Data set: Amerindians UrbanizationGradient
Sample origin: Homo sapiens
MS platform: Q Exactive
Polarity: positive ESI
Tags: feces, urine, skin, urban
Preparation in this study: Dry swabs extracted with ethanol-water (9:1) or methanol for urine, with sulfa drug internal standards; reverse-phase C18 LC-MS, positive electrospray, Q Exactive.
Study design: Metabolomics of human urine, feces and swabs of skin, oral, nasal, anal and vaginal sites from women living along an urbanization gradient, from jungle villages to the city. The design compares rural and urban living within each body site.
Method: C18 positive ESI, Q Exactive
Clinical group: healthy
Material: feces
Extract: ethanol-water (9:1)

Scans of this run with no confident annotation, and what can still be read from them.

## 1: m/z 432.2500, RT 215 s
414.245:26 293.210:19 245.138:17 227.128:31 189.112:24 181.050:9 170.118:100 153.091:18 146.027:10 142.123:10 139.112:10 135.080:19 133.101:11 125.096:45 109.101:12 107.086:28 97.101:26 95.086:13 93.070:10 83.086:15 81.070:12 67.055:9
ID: Tentative formulas, best first: C23H34N3O5+ 0.14. Fragments with one fitting formula: 109.101 C8H13+, 107.086 C8H11+, 97.101 C7H13+, 95.086 C7H11+, 93.070 C7H9+, 83.086 C6H11+, 81.070 C6H9+, 67.055 C5H7+.

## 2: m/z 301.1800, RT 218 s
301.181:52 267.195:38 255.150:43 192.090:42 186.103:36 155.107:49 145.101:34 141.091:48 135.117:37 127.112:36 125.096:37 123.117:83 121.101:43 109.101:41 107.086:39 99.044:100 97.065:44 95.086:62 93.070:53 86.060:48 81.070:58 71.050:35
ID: Tentative composition C19H25O3+. Confidence 0.84.
Peaks: m/z 71.050 C4H7O+ | m/z 81.070 C6H9+ | m/z 93.070 C7H9+ | m/z 95.086 C7H11+ | m/z 97.065 C6H9O+ | m/z 99.044 C5H7O2+ | m/z 107.086 C8H11+ | m/z 109.101 C8H13+ | m/z 123.117 C9H15+ | m/z 125.096 C8H13O+ | m/z 127.112 C8H15O+ | m/z 135.117 C10H15+ | m/z 141.091 C8H13O2+ | m/z 145.101 C11H13+ | m/z 155.107 C9H15O2+ | m/z 301.181 C19H25O3+ precursor

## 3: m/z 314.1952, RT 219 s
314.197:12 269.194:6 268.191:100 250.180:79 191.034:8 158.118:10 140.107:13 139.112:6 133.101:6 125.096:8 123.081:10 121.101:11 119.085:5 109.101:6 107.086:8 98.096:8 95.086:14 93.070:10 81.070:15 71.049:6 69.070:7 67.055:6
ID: Tentative composition C16H28NO5+. This scan alone may not settle the call. Confidence 0.79.
Peaks: m/z 67.055 C5H7+ | m/z 69.070 C5H9+ | m/z 71.049 C4H7O+ | m/z 81.070 C6H9+ | m/z 93.070 C7H9+ | m/z 95.086 C7H11+ | m/z 107.086 C8H11+ | m/z 109.101 C8H13+ | m/z 119.085 C9H11+ | m/z 123.081 C8H11O+ | m/z 125.096 C8H13O+ | m/z 139.112 C9H15O+ | m/z 158.118 C8H16NO2+ | m/z 250.180 C15H24NO2+ loss of CH2O2 + H2O | m/z 268.191 C15H26NO3+ loss of CH2O2 | m/z 314.197 C16H28NO5+ precursor

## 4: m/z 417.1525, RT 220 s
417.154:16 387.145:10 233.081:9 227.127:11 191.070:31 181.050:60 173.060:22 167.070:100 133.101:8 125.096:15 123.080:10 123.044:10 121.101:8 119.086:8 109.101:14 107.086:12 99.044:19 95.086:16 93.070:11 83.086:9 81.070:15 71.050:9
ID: Tentative formulas, best first: C22H25O8+ 0.26. Fragments with one fitting formula: 125.096 C8H13O+, 119.086 C9H11+, 109.101 C8H13+, 107.086 C8H11+, 99.044 C5H7O2+, 95.086 C7H11+, 93.070 C7H9+, 83.086 C6H11+, 81.070 C6H9+, 71.050 C4H7O+.

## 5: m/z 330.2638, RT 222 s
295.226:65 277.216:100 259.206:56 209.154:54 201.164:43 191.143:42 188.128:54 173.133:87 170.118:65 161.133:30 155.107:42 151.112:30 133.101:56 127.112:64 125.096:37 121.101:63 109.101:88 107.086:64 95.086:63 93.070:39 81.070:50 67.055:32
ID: Tentative composition C18H36NO4+. Confidence 0.83.
Peaks: m/z 67.055 C5H7+ | m/z 81.070 C6H9+ | m/z 93.070 C7H9+ | m/z 95.086 C7H11+ | m/z 107.086 C8H11+ | m/z 109.101 C8H13+ | m/z 125.096 C8H13O+ | m/z 127.112 C8H15O+ | m/z 151.112 C10H15O+ | m/z 155.107 C9H15O2+ | m/z 161.133 C12H17+ | m/z 170.118 C9H16NO2+ | m/z 173.133 C13H17+ | m/z 188.128 C9H18NO3+ | m/z 201.164 C15H21+ | m/z 259.206 C18H27O+ loss of H9NO3 | m/z 277.216 C18H29O2+ loss of 2 H2O + NH3 | m/z 295.226 C18H31O3+ loss of H2O + NH3

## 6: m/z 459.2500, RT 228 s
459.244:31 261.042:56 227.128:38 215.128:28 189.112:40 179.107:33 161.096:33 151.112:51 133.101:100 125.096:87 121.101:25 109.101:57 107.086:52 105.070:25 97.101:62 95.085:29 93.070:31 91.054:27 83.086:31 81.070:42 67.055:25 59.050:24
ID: Tentative formulas, best first: C23H40O7P+ 0.66; C25H35N2O6+ 0.12. Top candidate: [M+H]+ of C23H39O7P. If C23H40O7P+: fragment formulas: 227.128 C12H19O4+, 215.128 C11H19O4+, 189.112 C9H17O4+, 179.107 C11H15O2+, 161.096 C11H13O+, 151.112 C10H15O+, 125.096 C8H13O+, 109.101 C8H13+, 107.086 C8H11+, 105.070 C8H9+, 97.101 C7H13+, 95.085 C7H11+, 93.070 C7H9+, 91.054 C7H7+, 83.086 C6H11+, 81.070 C6H9+, 67.055 C5H7+, 59.050 C3H7O+.

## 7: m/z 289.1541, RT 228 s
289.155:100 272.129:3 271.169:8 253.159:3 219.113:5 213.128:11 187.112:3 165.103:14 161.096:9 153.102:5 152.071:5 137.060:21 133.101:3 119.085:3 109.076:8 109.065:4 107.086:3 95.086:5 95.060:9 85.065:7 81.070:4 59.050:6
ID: Tentative formulas, best first: C16H21N2O3+ 0.86. Top candidate: [M+H]+ of C16H20N2O3. If C16H21N2O3+: main product ions: 272.129 C16H18NO3+, 219.113 C12H15N2O2+, 213.128 C15H17O+, 187.112 C13H15O+, 165.103 C9H13N2O+, 161.096 C11H13O+, 153.102 C8H13N2O+, 152.071 C8H10NO2+, 137.060 C8H9O2+, 119.085 C9H11+, 109.076 C6H9N2+, 109.065 C7H9O+, 107.086 C8H11+, 95.086 C7H11+, 95.060 C5H7N2+, 85.065 C5H9O+, 81.070 C6H9+, 59.050 C3H7O+. Neutral losses: NH3 to 272.129.

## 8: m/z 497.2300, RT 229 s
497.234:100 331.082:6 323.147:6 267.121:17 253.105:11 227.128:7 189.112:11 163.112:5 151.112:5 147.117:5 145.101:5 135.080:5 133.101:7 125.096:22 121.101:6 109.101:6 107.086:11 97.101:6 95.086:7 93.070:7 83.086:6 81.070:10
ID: Fragments with one fitting formula: 151.112 C10H15O+, 147.117 C11H15+, 145.101 C11H13+, 109.101 C8H13+, 107.086 C8H11+, 97.101 C7H13+, 95.086 C7H11+, 93.070 C7H9+, 83.086 C6H11+, 81.070 C6H9+.

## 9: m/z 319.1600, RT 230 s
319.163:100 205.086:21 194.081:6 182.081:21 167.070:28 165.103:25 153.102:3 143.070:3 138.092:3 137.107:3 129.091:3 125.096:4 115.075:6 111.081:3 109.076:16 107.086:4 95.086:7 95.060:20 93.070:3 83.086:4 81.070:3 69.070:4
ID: Tentative formulas, best first: C12H23N4O6+ 0.52. Top candidate: [M+H]+ of C12H22N4O6. If C12H23N4O6+: fragments: 194.081 C10H12NO3+, 182.081 C9H12NO3+, 167.070 C9H11O3+, 165.103 C9H13N2O+, 153.102 C8H13N2O+, 143.070 C7H11O3+, 138.092 C8H12NO+, 137.107 C8H13N2+, 129.091 C7H13O2+, 125.096 C8H13O+, 115.075 C6H11O2+, 109.076 C6H9N2+, 107.086 C8H11+, 95.086 C7H11+, 95.060 C5H7N2+, 93.070 C7H9+, 83.086 C6H11+, 81.070 C6H9+, 69.070 C5H9+.

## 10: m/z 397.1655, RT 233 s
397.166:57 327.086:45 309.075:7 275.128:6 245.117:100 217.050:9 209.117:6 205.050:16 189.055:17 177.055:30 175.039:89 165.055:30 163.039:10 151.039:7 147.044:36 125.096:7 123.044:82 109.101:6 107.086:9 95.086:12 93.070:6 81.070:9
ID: Tentative composition C23H25O6+. Confidence 0.68.
Peaks: m/z 81.070 C6H9+ | m/z 93.070 C7H9+ | m/z 95.086 C7H11+ | m/z 107.086 C8H11+ | m/z 109.101 C8H13+ | m/z 123.044 C7H7O2+ | m/z 125.096 C8H13O+ | m/z 147.044 C9H7O2+ | m/z 151.039 C8H7O3+ | m/z 163.039 C9H7O3+ | m/z 165.055 C9H9O3+ | m/z 175.039 C10H7O3+ | m/z 177.055 C10H9O3+ | m/z 189.055 C11H9O3+ | m/z 205.050 C11H9O4+ | m/z 209.117 C12H17O3+ | m/z 217.050 C12H9O4+ | m/z 245.117 C15H17O3+ | m/z 275.128 C16H19O4+ | m/z 309.075 C18H13O5+ loss of C5H12O | m/z 327.086 C18H15O6+ loss of C5H10 | m/z 397.166 C23H25O6+ precursor

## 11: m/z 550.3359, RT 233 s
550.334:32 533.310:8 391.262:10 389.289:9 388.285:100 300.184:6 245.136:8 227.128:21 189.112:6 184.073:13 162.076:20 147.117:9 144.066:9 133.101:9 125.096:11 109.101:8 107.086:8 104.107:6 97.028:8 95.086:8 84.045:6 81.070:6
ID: Tentative composition C30H48NO8+. This ion alone may not settle the call. Confidence 0.54.
Peaks: m/z 81.070 C6H9+ | m/z 84.045 C4H6NO+ | m/z 95.086 C7H11+ | m/z 97.028 C5H5O2+ | m/z 104.107 C5H14NO+ | m/z 107.086 C8H11+ | m/z 109.101 C8H13+ | m/z 125.096 C8H13O+ | m/z 144.066 C6H10NO3+ | m/z 147.117 C11H15+ | m/z 162.076 C6H12NO4+ | m/z 184.073 C9H12O4+• | m/z 189.112 C9H17O4+ | m/z 227.128 C12H19O4+ | m/z 388.285 C24H38NO3+ | m/z 391.262 C27H35O2+ | m/z 533.310 C30H45O8+ loss of NH3 | m/z 550.334 C30H48NO8+ precursor

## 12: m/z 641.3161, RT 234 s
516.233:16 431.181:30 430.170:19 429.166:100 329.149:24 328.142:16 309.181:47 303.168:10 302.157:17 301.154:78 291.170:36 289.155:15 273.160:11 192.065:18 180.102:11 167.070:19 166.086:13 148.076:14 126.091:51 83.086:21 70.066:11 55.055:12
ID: Fragments with one fitting formula: 83.086 C6H11+, 70.066 C4H8N+, 55.055 C4H7+.

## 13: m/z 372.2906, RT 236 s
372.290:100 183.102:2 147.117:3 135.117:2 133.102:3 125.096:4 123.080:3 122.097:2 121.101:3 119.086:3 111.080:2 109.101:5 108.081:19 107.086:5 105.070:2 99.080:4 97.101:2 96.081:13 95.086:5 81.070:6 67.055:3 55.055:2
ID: Tentative formulas, best first: C24H38NO2+ 0.84. If C24H38NO2+: assigned ions: 147.117 C11H15+, 135.117 C10H15+, 125.096 C8H13O+, 123.080 C8H11O+, 122.097 C8H12N+, 119.086 C9H11+, 111.080 C7H11O+, 109.101 C8H13+, 108.081 C7H10N+, 107.086 C8H11+, 105.070 C8H9+, 99.080 C6H11O+, 97.101 C7H13+, 96.081 C6H10N+, 95.086 C7H11+, 81.070 C6H9+, 67.055 C5H7+, 55.055 C4H7+.

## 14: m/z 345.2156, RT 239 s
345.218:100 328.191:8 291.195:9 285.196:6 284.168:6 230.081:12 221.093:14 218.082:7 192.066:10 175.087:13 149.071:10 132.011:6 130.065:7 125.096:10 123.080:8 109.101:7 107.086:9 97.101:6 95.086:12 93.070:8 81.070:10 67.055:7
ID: Tentative formulas, best first: C20H29N2O3+ 0.70. Top candidate: [M+H]+ of C20H28N2O3. If C20H29N2O3+: peaks explained: 328.191 C20H26NO3+, 291.195 C18H27O3+, 285.196 C18H25N2O+, 230.081 C13H12NO3+, 221.093 C11H13N2O3+, 218.082 C12H12NO3+, 192.066 C10H10NO3+, 175.087 C10H11N2O+, 149.071 C8H9N2O+, 130.065 C9H8N+, 125.096 C8H13O+, 123.080 C8H11O+, 109.101 C8H13+, 107.086 C8H11+, 97.101 C7H13+, 95.086 C7H11+, 93.070 C7H9+, 81.070 C6H9+, 67.055 C5H7+.

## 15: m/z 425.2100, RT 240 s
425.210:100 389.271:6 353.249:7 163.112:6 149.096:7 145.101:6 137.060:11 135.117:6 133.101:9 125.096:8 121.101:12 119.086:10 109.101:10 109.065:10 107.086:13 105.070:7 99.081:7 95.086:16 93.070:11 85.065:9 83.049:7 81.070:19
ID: Tentative formulas, best first: C24H30ClN4O+ 0.11; C21H33N2O5S+ 0.09. Fragments with one fitting formula: 145.101 C11H13+, 135.117 C10H15+, 119.086 C9H11+, 109.101 C8H13+, 107.086 C8H11+, 105.070 C8H9+, 99.081 C6H11O+, 95.086 C7H11+, 93.070 C7H9+, 85.065 C5H9O+, 83.049 C5H7O+, 81.070 C6H9+.

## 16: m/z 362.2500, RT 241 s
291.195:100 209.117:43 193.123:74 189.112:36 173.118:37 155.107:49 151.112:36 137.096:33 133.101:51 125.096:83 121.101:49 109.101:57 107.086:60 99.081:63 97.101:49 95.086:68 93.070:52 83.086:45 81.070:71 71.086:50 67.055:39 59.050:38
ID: Fragments with one fitting formula: 151.112 C10H15O+, 109.101 C8H13+, 107.086 C8H11+, 97.101 C7H13+, 95.086 C7H11+, 93.070 C7H9+, 83.086 C6H11+, 81.070 C6H9+, 71.086 C5H11+, 67.055 C5H7+, 59.050 C3H7O+.

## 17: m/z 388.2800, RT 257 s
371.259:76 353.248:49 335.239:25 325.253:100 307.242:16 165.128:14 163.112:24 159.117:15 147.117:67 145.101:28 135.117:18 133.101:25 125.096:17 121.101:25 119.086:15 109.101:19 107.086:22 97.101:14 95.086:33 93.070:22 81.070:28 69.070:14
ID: Fragments with one fitting formula: 165.128 C11H17O+, 163.112 C11H15O+, 159.117 C12H15+, 147.117 C11H15+, 145.101 C11H13+, 135.117 C10H15+, 125.096 C8H13O+, 119.086 C9H11+, 109.101 C8H13+, 107.086 C8H11+, 97.101 C7H13+, 95.086 C7H11+, 93.070 C7H9+, 81.070 C6H9+, 69.070 C5H9+.

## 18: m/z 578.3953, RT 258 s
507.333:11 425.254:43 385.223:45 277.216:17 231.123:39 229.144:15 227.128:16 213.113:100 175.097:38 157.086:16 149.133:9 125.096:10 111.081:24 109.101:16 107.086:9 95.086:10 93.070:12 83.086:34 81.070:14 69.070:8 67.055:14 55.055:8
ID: Fragments with one fitting formula: 157.086 C8H13O3+, 149.133 C11H17+, 125.096 C8H13O+, 111.081 C7H11O+, 109.101 C8H13+, 107.086 C8H11+, 95.086 C7H11+, 93.070 C7H9+, 83.086 C6H11+, 81.070 C6H9+, 69.070 C5H9+, 67.055 C5H7+, 55.055 C4H7+.

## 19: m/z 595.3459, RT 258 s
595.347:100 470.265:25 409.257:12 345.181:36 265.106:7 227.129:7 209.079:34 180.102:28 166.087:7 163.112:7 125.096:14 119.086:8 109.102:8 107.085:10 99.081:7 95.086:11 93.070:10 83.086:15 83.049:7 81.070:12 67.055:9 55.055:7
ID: Fragments with one fitting formula: 166.087 C9H12NO2+, 163.112 C11H15O+, 119.086 C9H11+, 109.102 C8H13+, 107.085 C8H11+, 99.081 C6H11O+, 95.086 C7H11+, 93.070 C7H9+, 83.086 C6H11+, 83.049 C5H7O+, 81.070 C6H9+, 67.055 C5H7+, 55.055 C4H7+.

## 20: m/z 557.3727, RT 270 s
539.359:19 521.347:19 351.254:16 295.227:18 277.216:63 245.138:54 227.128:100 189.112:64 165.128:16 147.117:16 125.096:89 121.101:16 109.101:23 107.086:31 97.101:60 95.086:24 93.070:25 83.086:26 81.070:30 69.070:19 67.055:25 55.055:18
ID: Tentative formulas, best first: C28H53N4O5S+ 0.19. Fragments with one fitting formula: 165.128 C11H17O+, 147.117 C11H15+, 125.096 C8H13O+, 109.101 C8H13+, 107.086 C8H11+, 97.101 C7H13+, 95.086 C7H11+, 93.070 C7H9+, 83.086 C6H11+, 81.070 C6H9+, 69.070 C5H9+, 67.055 C5H7+, 55.055 C4H7+.

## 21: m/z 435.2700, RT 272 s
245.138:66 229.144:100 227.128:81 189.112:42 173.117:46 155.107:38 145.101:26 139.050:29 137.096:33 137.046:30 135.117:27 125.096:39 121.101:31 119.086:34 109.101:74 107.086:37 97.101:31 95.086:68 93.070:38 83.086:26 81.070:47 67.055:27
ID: Tentative formulas, best first: C20H39N2O8+ 0.37. Fragments with one fitting formula: 155.107 C9H15O2+, 145.101 C11H13+, 139.050 C6H7N2O2+, 135.117 C10H15+, 119.086 C9H11+, 109.101 C8H13+, 107.086 C8H11+, 97.101 C7H13+, 95.086 C7H11+, 93.070 C7H9+, 83.086 C6H11+, 81.070 C6H9+, 67.055 C5H7+.

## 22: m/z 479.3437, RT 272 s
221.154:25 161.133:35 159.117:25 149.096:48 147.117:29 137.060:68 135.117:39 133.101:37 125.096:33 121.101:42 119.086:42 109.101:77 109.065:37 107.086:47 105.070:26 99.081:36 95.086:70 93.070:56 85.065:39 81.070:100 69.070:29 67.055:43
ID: Tentative formulas, best first: C22H47N4O7+ 0.11. Fragments with one fitting formula: 161.133 C12H17+, 159.117 C12H15+, 149.096 C10H13O+, 147.117 C11H15+, 135.117 C10H15+, 119.086 C9H11+, 109.101 C8H13+, 109.065 C7H9O+, 107.086 C8H11+, 105.070 C8H9+, 99.081 C6H11O+, 95.086 C7H11+, 93.070 C7H9+, 85.065 C5H9O+, 81.070 C6H9+, 69.070 C5H9+, 67.055 C5H7+.
